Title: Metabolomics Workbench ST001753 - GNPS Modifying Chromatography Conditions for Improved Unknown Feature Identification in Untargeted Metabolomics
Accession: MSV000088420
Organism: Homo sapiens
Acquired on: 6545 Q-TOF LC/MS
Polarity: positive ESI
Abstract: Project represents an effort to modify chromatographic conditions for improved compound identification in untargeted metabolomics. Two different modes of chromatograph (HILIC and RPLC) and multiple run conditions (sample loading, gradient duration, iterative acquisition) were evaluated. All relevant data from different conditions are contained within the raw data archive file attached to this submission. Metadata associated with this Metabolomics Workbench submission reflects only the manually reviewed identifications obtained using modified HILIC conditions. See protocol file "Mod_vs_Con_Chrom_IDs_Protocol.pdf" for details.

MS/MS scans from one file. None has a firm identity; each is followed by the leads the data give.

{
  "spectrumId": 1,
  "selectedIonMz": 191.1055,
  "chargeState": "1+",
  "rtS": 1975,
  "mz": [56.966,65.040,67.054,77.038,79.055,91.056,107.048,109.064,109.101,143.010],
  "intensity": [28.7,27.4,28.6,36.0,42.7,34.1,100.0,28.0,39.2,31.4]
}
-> Fragments with one fitting formula: 109.101 C8H13+, 67.054 C5H7+.

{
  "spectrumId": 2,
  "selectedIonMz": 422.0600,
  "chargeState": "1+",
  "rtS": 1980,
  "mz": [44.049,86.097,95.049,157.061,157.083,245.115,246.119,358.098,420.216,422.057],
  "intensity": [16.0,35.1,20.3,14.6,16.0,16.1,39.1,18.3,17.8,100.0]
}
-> Fragments with one fitting formula: 157.061 C6H9N2O3+, 95.049 C6H7O+, 86.097 C5H12N+, 44.049 C2H6N+. Possible markers: 86.097 (leucine or isoleucine immonium).

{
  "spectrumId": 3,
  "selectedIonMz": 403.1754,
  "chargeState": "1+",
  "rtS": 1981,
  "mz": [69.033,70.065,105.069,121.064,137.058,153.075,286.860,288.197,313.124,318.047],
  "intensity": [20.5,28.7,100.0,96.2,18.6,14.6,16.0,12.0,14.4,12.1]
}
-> Fragments with one fitting formula: 121.064 C8H9O+, 70.065 C4H8N+, 69.033 C4H5O+. Possible markers: 70.065 (proline immonium).

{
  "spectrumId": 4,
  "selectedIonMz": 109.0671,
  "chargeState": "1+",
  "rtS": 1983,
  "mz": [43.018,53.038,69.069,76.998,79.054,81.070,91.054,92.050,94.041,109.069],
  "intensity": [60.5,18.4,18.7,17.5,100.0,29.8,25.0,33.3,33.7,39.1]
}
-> Fragments with one fitting formula: 81.070 C6H9+, 43.018 C2H3O+.

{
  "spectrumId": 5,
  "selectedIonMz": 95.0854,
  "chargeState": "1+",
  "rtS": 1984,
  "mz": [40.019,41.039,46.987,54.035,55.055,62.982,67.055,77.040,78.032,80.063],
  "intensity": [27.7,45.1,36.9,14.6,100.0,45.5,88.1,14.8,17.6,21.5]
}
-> Tentative composition C7H11+. This spectrum alone may not be enough to confirm it.

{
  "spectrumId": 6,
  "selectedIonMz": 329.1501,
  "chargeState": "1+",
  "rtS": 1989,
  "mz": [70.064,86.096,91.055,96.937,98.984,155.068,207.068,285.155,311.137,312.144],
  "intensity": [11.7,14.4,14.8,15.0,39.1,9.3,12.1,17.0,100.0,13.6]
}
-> Fragments with one fitting formula: 91.055 C7H7+, 86.096 C5H12N+.

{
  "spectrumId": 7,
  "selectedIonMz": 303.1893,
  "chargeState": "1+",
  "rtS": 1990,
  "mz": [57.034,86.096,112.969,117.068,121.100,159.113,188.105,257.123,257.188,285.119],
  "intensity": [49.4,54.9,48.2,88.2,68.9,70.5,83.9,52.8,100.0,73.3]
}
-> Fragments with one fitting formula: 57.034 C3H5O+.

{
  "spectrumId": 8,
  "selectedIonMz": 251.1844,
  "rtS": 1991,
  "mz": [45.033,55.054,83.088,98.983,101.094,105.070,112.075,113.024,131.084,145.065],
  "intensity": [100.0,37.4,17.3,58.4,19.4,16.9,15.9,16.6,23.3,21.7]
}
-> Fragments with one fitting formula: 55.054 C4H7+, 45.033 C2H5O+.

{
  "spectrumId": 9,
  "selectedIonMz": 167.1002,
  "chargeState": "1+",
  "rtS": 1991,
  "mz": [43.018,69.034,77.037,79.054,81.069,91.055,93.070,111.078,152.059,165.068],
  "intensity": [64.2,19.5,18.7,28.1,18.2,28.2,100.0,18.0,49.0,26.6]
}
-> Unknown.

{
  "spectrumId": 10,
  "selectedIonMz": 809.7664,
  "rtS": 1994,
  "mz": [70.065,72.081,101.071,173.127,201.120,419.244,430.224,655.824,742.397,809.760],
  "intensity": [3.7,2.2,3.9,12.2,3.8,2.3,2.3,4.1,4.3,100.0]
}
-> Fragments with one fitting formula: 101.071 C4H9N2O+, 70.065 C4H8N+. Possible markers: 70.065 (proline immonium).

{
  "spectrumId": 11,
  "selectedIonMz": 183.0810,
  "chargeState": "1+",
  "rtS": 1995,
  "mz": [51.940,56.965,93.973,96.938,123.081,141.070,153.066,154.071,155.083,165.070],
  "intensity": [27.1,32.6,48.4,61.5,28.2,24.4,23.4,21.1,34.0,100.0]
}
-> Neutral losses: H2O to 165.070, C2H2O to 141.070. Fragments with one fitting formula: 165.070 C13H9+, 141.070 C11H9+.

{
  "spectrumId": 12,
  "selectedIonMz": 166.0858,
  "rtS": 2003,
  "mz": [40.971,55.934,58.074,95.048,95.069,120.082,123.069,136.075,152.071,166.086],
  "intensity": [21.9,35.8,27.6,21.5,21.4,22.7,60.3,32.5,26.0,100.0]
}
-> Tentative composition C9H12NO2+.

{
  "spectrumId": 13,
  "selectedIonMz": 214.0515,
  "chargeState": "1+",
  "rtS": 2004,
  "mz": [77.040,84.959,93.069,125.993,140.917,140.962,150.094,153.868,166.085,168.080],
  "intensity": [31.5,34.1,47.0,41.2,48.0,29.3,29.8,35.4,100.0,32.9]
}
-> No confident match or formula.

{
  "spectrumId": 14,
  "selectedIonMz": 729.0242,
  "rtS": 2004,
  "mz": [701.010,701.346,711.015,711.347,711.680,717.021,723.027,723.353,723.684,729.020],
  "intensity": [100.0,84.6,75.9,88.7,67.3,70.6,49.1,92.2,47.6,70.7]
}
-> Unassigned.

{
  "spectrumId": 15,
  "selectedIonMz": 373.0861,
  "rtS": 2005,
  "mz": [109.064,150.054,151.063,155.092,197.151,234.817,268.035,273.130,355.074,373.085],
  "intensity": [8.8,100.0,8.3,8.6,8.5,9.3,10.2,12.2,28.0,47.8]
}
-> Fragments with one fitting formula: 155.092 C6H11N4O+, 109.064 C7H9O+.
